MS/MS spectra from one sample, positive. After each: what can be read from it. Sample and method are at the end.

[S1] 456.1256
114.037 : 17 (C5H8NS+) | 120.081 : 11 (C8H10N+) | 122.027 : 16 (C3H8NO2S+) | 148.076 : 6 (C9H10NO+) | 160.043 : 100 (C6H10NO2S+) | 161.038 : 4 | 176.071 : 37 (C10H10NO2+) | 217.064 : 16 | 220.043 : 9 (C11H10NO2S+) | 279.080 : 5 (C13H15N2O3S+) | 297.090 : 5 (C13H17N2O4S+) | 335.106 : 6 (C16H19N2O4S+)
Which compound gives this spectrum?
[M+H]+ of C19H25N3O6S2; a weak lead is benzylpenicilloyl-cysteine, CC1(C)SC(C(NC(=O)Cc2ccccc2)C(=O)NC(CS)C(=O)O)NC1C(=O)O or something close to it. Elutes at 177 s.
Structure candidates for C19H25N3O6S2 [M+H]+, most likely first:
- benzylpenicilloyl-cysteine, CC1(C)SC(C(NC(=O)Cc2ccccc2)C(=O)NC(CS)C(=O)O)NC1C(=O)O 61%
- not listed 39%

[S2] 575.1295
114.037 : 8 (C5H8NS+) | 120.011 : 7 (C3H6NO2S+) | 120.081 : 8 (C8H10N+) | 122.027 : 19 (C3H8NO2S+) | 151.983 : 43 | 160.043 : 27 (C6H10NO2S+) | 176.071 : 28 (C10H10NO2+) | 177.999 : 7 | 195.025 : 11 | 217.064 : 28 | 220.043 : 16 (C11H10NO2S+) | 241.031 : 100 | 335.106 : 6 | 416.095 : 42 (C16H22N3O6S2+)
Best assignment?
[M+H]+ of C22H30N4O8S3; probably CC1(C)SC(C(NC(=O)Cc2ccccc2)C(=O)NC(CSSCC(N)C(=O)O)C(=O)O)NC1C(=O)O or a near isomer. Class: Carboxylic acids and derivatives. Elutes at 178 s.
Structure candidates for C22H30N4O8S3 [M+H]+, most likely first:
- CC1(C)SC(C(NC(=O)Cc2ccccc2)C(=O)NC(CSSCC(N)C(=O)O)C(=O)O)NC1C(=O)O 73%
- not listed 27%

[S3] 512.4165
109.065 : 8 (C7H9O+) | 111.080 : 8 (C7H11O+) | 115.076 : 7 (C6H11O2+) | 117.091 : 11 (C6H13O2+) | 123.042 : 8 | 123.080 : 19 (C8H11O+) | 130.086 : 7 | 133.086 : 100 (C6H13O3+) | 177.112 : 32 (C8H17O4+) | 257.247 : 11 (C16H33O2+) | 301.274 : 10 | 315.161 : 7 | 327.201 : 27 (C14H31O8+) | 495.390 : 35 (C26H55O8+ (loss of NH3))
Which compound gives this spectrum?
[M+NH4]+ of C26H54O8; a weak lead is Dodecylheptaglycol, CCCCCCCCCCCCOCCOCCOCCOCCOCCOCCOCCO or something close to it. Elutes at 472 s.
Structure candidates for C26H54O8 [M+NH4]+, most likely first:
- Dodecylheptaglycol, CCCCCCCCCCCCOCCOCCOCCOCCOCCOCCOCCO 57%
- not listed 43%

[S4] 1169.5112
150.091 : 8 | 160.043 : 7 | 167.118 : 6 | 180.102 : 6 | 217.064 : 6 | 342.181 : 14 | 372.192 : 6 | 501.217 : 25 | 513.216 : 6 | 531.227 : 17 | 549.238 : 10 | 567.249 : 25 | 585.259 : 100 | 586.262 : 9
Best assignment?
Ion formula probably C52H81N8O18S2+. Another ion of the same compound would help confirm this. Some main peaks are unassigned, so the spectrum may be mixed. Elutes at 159 s.

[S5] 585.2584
150.091 : 62 (C9H12NO+) | 160.043 : 42 (C6H10NO2S+) | 167.118 : 32 (C9H15N2O+) | 176.071 : 23 (C10H10NO2+) | 180.102 : 33 (C10H14NO2+) | 217.064 : 39 | 342.181 : 74 (C19H24N3O3+) | 372.192 : 30 (C20H26N3O4+) | 501.217 : 100 | 513.217 : 23 | 531.227 : 73 (C26H35N4O6S+ (loss of 3 H2O)) | 549.238 : 23 (C26H37N4O7S+ (loss of 2 H2O)) | 567.249 : 55 (C26H39N4O8S+ (loss of H2O)) | 585.259 : 94 (C26H41N4O9S+ precursor)
What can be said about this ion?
Likely formula C26H40N4O9S ([M+H]+, ion C26H41N4O9S+). Elutes at 166 s.
Structure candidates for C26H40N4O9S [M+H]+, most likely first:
- CC1(C)SC(C(NC(=O)Cc2ccccc2)C(=O)NCCCCNCC(=O)C(O)C(O)C(O)CO)NC1C(=O)O (in silico) 17%
- not listed 83%

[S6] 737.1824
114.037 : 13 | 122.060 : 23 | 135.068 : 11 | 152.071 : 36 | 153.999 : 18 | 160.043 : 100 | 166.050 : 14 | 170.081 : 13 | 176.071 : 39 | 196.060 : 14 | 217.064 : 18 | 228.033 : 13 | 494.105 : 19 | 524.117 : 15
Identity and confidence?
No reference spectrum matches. Formula: undetermined. Low-mass fragments fit 170.081 C8H12NO3+, 152.071 C8H10NO2+, 122.060 C7H8NO+. Elutes at 173 s.

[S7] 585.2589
150.091 : 52 (C9H12NO+) | 160.043 : 34 (C6H10NO2S+) | 167.118 : 27 (C9H15N2O+) | 180.102 : 33 (C10H14NO2+) | 217.064 : 32 | 342.181 : 69 (C19H24N3O3+) | 372.192 : 30 (C20H26N3O4+) | 501.217 : 100 | 502.220 : 19 | 513.217 : 24 | 531.227 : 69 (C26H35N4O6S+ (loss of 3 H2O)) | 549.238 : 19 (C26H37N4O7S+ (loss of 2 H2O)) | 567.248 : 62 (C26H39N4O8S+ (loss of H2O)) | 585.259 : 99 (C26H41N4O9S+ precursor)
Annotation?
Likely formula C26H40N4O9S ([M+H]+, ion C26H41N4O9S+). Elutes at 141 s.
Structure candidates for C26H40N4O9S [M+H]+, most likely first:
- CC1(C)SC(C(NC(=O)Cc2ccccc2)C(=O)NCCCCNCC(=O)C(O)C(O)C(O)CO)NC1C(=O)O (in silico) 17%
- not listed 83%

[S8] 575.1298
120.011 : 7 (C3H6NO2S+) | 120.081 : 9 (C8H10N+) | 122.027 : 16 (C3H8NO2S+) | 151.983 : 38 | 153.999 : 7 | 160.043 : 24 (C6H10NO2S+) | 176.071 : 27 (C10H10NO2+) | 177.999 : 9 | 195.026 : 10 | 217.064 : 23 | 220.043 : 11 (C11H10NO2S+) | 241.031 : 100 | 297.090 : 8 | 416.094 : 47 (C16H22N3O6S2+)
Identity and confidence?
[M+H]+ of C22H30N4O8S3; probably CC1(C)SC(C(NC(=O)Cc2ccccc2)C(=O)NC(CSSCC(N)C(=O)O)C(=O)O)NC1C(=O)O or a near isomer. Class: Carboxylic acids and derivatives. Elutes at 161 s.
Structure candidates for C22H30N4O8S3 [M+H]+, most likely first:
- CC1(C)SC(C(NC(=O)Cc2ccccc2)C(=O)NC(CSSCC(N)C(=O)O)C(=O)O)NC1C(=O)O 73%
- not listed 27%

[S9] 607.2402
143.031 : 8 (C4H8NaO4+) | 153.100 : 11 (C6H14N2NaO+) | 253.131 : 60 (C14H18N2NaO+) | 308.140 : 17 | 328.163 : 14 (C16H23N3NaO3+) | 367.210 : 10 | 409.221 : 68 | 410.224 : 9 | 443.209 : 17 | 445.190 : 10 | 487.199 : 47 | 529.263 : 28 (C25H38N4NaO7+ (loss of CH2O2S)) | 571.220 : 8 | 607.241 : 100 (C26H40N4NaO9S+ precursor)
Identity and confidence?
Likely formula C26H40N4O9S ([M+Na]+, ion C26H40N4NaO9S+). Another ion of the same compound would help confirm this. Elutes at 162 s.

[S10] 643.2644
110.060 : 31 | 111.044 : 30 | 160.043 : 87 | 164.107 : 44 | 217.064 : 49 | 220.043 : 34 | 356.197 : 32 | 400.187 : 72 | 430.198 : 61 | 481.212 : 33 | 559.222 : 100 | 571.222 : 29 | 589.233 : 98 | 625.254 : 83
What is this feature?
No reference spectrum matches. Ranked ion formulas (unconfirmed): C34H41F2N2O6S+ (score 0.49, explains 100%); C33H40FN2O10+ (score 0.49, explains 100%). Precursor loses H2O to 625.254, 3 H2O to 589.233, C6H10O5 to 481.212. Low-mass fragments fit 164.107 C10H14NO+, 111.044 C6H7O2+, 110.060 C6H8NO+. Elutes at 151 s.

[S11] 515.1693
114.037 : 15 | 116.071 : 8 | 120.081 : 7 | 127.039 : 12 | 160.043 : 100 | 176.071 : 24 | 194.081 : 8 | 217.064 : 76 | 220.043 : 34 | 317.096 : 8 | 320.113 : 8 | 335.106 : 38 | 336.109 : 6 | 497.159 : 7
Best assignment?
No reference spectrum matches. Ranked ion formulas (unconfirmed): C22H31N2O10S+ (score 0.22, explains 95%). Precursor loses C6H12O6 to 335.106. Low-mass fragments fit 127.039 C6H7O3+, 120.081 C8H10N+, 116.071 C5H10NO2+. Elutes at 189 s.

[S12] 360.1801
105.034 : 19 (C7H5O+) | 149.060 : 100 (C9H9O2+) | 150.063 : 14
Identity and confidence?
Ion formula probably C20H26NO5+. Elutes at 414 s.

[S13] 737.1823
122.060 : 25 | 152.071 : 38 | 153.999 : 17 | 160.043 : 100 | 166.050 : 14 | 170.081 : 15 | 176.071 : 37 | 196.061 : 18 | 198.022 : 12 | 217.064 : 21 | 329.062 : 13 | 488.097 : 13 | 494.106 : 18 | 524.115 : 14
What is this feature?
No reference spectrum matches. Formula: undetermined. Low-mass fragments fit 170.081 C8H12NO3+, 152.071 C8H10NO2+, 122.060 C7H8NO+. Elutes at 178 s.

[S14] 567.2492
150.091 : 49 (C9H12NO+) | 160.043 : 56 (C6H10NO2S+) | 167.118 : 32 (C9H15N2O+) | 180.102 : 30 (C10H14NO2+) | 217.064 : 40 | 220.042 : 22 (C11H10NO2S+) | 223.108 : 21 (C11H15N2O3+) | 342.181 : 51 (C19H24N3O3+) | 372.192 : 32 (C20H26N3O4+) | 501.217 : 100 (C25H33N4O5S+ (loss of CH6O3)) | 513.216 : 57 (C26H33N4O5S+ (loss of 3 H2O)) | 531.227 : 68 (C26H35N4O6S+ (loss of 2 H2O)) | 549.238 : 32 (C26H37N4O7S+ (loss of H2O)) | 567.249 : 28 (C26H39N4O8S+ precursor)
Which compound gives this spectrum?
Likely formula C26H38N4O8S ([M+H]+, ion C26H39N4O8S+). Elutes at 159 s.

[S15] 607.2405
143.031 : 7 (C4H8NaO4+) | 153.100 : 10 (C6H14N2NaO+) | 253.131 : 51 (C14H18N2NaO+) | 279.111 : 8 | 308.140 : 8 | 328.164 : 9 | 367.210 : 8 | 409.221 : 55 | 410.224 : 6 | 443.209 : 17 | 445.186 : 8 | 487.199 : 31 | 529.263 : 22 (C25H38N4NaO7+ (loss of CH2O2S)) | 607.241 : 100 (C26H40N4NaO9S+ precursor)
Identity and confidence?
Likely formula C26H40N4O9S ([M+Na]+, ion C26H40N4NaO9S+). Another ion of the same compound would help confirm this. Elutes at 142 s.

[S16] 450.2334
111.044 : 10 (C6H7O2+) | 155.070 : 84 (C8H11O3+) | 156.074 : 5 | 173.081 : 18 (C8H13O4+) | 217.107 : 15 (C10H17O5+) | 389.181 : 11 (C18H29O9+ (loss of C2H7NO)) | 433.207 : 100 (C20H33O10+ (loss of NH3)) | 434.210 : 17
Identity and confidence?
Likely 1,4,7,14,17,20-hexaoxacyclohexacosane-8,13,21,26-tetrone, O=C1CCCCC(=O)OCCOCCOC(=O)CCCCC(=O)OCCOCCO1 (C20H32O10, [M+NH4]+). Class: Carboxylic acids and derivatives. Elutes at 290 s.
Structure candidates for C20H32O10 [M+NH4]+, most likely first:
- 1,4,7,14,17,20-hexaoxacyclohexacosane-8,13,21,26-tetrone, O=C1CCCCC(=O)OCCOCCOC(=O)CCCCC(=O)OCCOCCO1 74%
- not listed 26%

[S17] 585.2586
150.091 : 59 (C9H12NO+) | 160.043 : 53 (C6H10NO2S+) | 167.118 : 23 (C9H15N2O+) | 180.102 : 30 (C10H14NO2+) | 217.064 : 46 | 220.043 : 27 (C11H10NO2S+) | 342.182 : 61 (C19H24N3O3+) | 372.192 : 23 (C20H26N3O4+) | 501.217 : 74 | 513.216 : 29 | 531.227 : 58 (C26H35N4O6S+ (loss of 3 H2O)) | 549.238 : 26 (C26H37N4O7S+ (loss of 2 H2O)) | 567.249 : 48 (C26H39N4O8S+ (loss of H2O)) | 585.259 : 100 (C26H41N4O9S+ precursor)
Which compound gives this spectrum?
Likely formula C26H40N4O9S ([M+H]+, ion C26H41N4O9S+). Elutes at 155 s.
Structure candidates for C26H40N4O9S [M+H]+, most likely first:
- CC1(C)SC(C(NC(=O)Cc2ccccc2)C(=O)NCCCCNCC(=O)C(O)C(O)C(O)CO)NC1C(=O)O (in silico) 17%
- not listed 83%

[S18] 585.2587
150.091 : 77 (C9H12NO+) | 160.043 : 49 (C6H10NO2S+) | 167.118 : 38 (C9H15N2O+) | 176.071 : 26 (C10H10NO2+) | 180.102 : 49 (C10H14NO2+) | 197.128 : 27 (C10H17N2O2+) | 217.064 : 52 | 342.181 : 83 (C19H24N3O3+) | 372.192 : 32 (C20H26N3O4+) | 501.217 : 100 | 513.217 : 25 | 531.227 : 75 (C26H35N4O6S+ (loss of 3 H2O)) | 567.248 : 66 (C26H39N4O8S+ (loss of H2O)) | 585.259 : 91 (C26H41N4O9S+ precursor)
Best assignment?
Likely formula C26H40N4O9S ([M+H]+, ion C26H41N4O9S+). Elutes at 161 s.
Structure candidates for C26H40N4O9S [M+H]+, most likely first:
- CC1(C)SC(C(NC(=O)Cc2ccccc2)C(=O)NCCCCNCC(=O)C(O)C(O)C(O)CO)NC1C(=O)O (in silico) 17%
- not listed 83%

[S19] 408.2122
110.060 : 11 (C6H8NO+) | 120.081 : 15 (C8H10N+) | 129.102 : 16 (C6H13N2O+) | 150.091 : 37 (C9H12NO+) | 162.091 : 10 (C10H12NO+) | 179.118 : 18 (C10H15N2O+) | 180.102 : 14 (C10H14NO2+) | 224.140 : 17 (C11H18N3O2+) | 247.144 : 12 (C14H19N2O2+) | 342.181 : 100 (C19H24N3O3+ (loss of CH6O3)) | 343.184 : 11 | 372.193 : 34 (C20H26N3O4+ (loss of 2 H2O)) | 390.202 : 18 (C20H28N3O5+ (loss of H2O)) | 408.213 : 12 (C20H30N3O6+ precursor)
Identity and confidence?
Ion formula probably C20H30N3O6+. Another ion of the same compound would help confirm this. Elutes at 163 s.

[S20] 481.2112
114.037 : 8 (C5H8NS+) | 129.102 : 7 (C6H13N2O+) | 130.086 : 67 (C6H12NO2+) | 141.102 : 30 (C7H13N2O+) | 147.113 : 80 (C6H15N2O2+) | 160.043 : 33 (C6H10NO2S+) | 176.071 : 13 (C10H10NO2+) | 204.134 : 14 (C8H18N3O3+) | 217.064 : 24 | 220.043 : 8 (C11H10NO2S+) | 304.165 : 7 (C16H22N3O3+) | 322.176 : 100 (C16H24N3O4+) | 323.180 : 9 | 481.212 : 34 (C22H33N4O6S+ precursor)
Best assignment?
Tentatively penicilloyl polylysine, CC1(C)SC(C(NC(=O)Cc2ccccc2)C(=O)NCCCCC(N)C(=O)O)NC1C(=O)O (C22H32N4O6S, [M+H]+). Class: Carboxylic acids and derivatives. Elutes at 149 s.
Structure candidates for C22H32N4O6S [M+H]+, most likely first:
- penicilloyl polylysine, CC1(C)SC(C(NC(=O)Cc2ccccc2)C(=O)NCCCCC(N)C(=O)O)NC1C(=O)O 52%
- not listed 48%

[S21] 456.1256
114.037 : 20 (C5H8NS+) | 120.081 : 10 (C8H10N+) | 122.027 : 13 (C3H8NO2S+) | 148.076 : 6 (C9H10NO+) | 160.043 : 100 (C6H10NO2S+) | 161.038 : 5 | 161.046 : 4 | 176.071 : 40 (C10H10NO2+) | 217.064 : 17 | 220.043 : 5 (C11H10NO2S+) | 279.080 : 8 (C13H15N2O3S+) | 297.090 : 5 (C13H17N2O4S+) | 335.106 : 5 (C16H19N2O4S+)
Which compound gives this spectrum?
[M+H]+ of C19H25N3O6S2; a weak lead is benzylpenicilloyl-cysteine, CC1(C)SC(C(NC(=O)Cc2ccccc2)C(=O)NC(CS)C(=O)O)NC1C(=O)O or something close to it. Elutes at 192 s.
Structure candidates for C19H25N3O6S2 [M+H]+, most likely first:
- benzylpenicilloyl-cysteine, CC1(C)SC(C(NC(=O)Cc2ccccc2)C(=O)NC(CS)C(=O)O)NC1C(=O)O 61%
- not listed 39%

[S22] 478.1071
144.009 : 5 | 198.053 : 7 (C10H9NNaO2+) | 216.063 : 6 | 253.131 : 100 (C14H18N2NaO+) | 254.135 : 9 | 279.110 : 4 (C15H16N2NaO2+) | 299.049 : 8 | 319.072 : 28 (C13H16N2NaO4S+) | 331.109 : 20 (C15H20N2NaO3S+) | 357.088 : 7 (C16H18N2NaO4S+) | 400.130 : 20 (C18H23N3NaO4S+ (loss of CH2O2S)) | 434.118 : 20 (C18H25N3NaO4S2+ (loss of CO2)) | 478.108 : 99 (C19H25N3NaO6S2+ precursor)
Annotation?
[M+Na]+ of C19H25N3O6S2; a weak lead is benzylpenicilloyl-cysteine, CC1(C)SC(C(NC(=O)Cc2ccccc2)C(=O)NC(CS)C(=O)O)NC1C(=O)O or something close to it. Class: Carboxylic acids and derivatives. Elutes at 178 s.
Structure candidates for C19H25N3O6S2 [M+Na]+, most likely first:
- benzylpenicilloyl-cysteine, CC1(C)SC(C(NC(=O)Cc2ccccc2)C(=O)NC(CS)C(=O)O)NC1C(=O)O 35%
- not listed 65%

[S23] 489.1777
110.071 : 24 (C5H8N3+) | 156.077 : 44 (C6H10N3O2+) | 253.131 : 70 (C14H18N2NaO+) | 254.135 : 6 | 265.098 : 8 | 279.111 : 9 | 310.119 : 11 | 330.143 : 17 (C15H21N3NaO4+) | 331.110 : 6 | 331.140 : 22 | 411.200 : 71 (C20H28N4NaO4+ (loss of CH2O2S)) | 412.204 : 10 | 445.188 : 11 (C20H30N4NaO4S+ (loss of CO2)) | 489.178 : 100 (C21H30N4NaO6S+ precursor)
Identity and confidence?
Likely formula C21H30N4O6S ([M+Na]+, ion C21H30N4NaO6S+). Class: Carboxylic acids and derivatives. Another ion of the same compound would help confirm this. Elutes at 163 s.

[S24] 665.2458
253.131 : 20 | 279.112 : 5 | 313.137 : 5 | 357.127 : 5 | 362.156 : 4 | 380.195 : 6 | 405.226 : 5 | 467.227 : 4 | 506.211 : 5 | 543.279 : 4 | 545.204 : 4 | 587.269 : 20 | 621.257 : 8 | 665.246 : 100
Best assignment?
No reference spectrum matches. Formula: undetermined. Precursor loses CO2 to 621.257. Elutes at 164 s.

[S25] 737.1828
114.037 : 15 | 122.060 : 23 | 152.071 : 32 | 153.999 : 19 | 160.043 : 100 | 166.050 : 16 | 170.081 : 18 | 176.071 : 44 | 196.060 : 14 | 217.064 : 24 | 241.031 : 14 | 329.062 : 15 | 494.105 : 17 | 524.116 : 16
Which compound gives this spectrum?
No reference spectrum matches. Formula: undetermined. Low-mass fragments fit 170.081 C8H12NO3+, 152.071 C8H10NO2+, 122.060 C7H8NO+. Elutes at 168 s.

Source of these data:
Sample origin: Mus musculus
Acquired on: Q Exactive
Preparation in this study: Culture extracted with methanol-water (1:1), fractionated by C18 reversed-phase chromatography; fractions analysed on Q Exactive, ESI positive, C18 column, sulfadimethoxine internal standard.
Run details: material: primary neuronal culture; method: Q Exactive, C18 reverse phase, ESI positive, data-dependent MS/MS; extract: methanol-water (1:1), C18 fractions
Dataset: Mice neuronal culture C18-collected fractions
Tags: Mice neuronal cultures
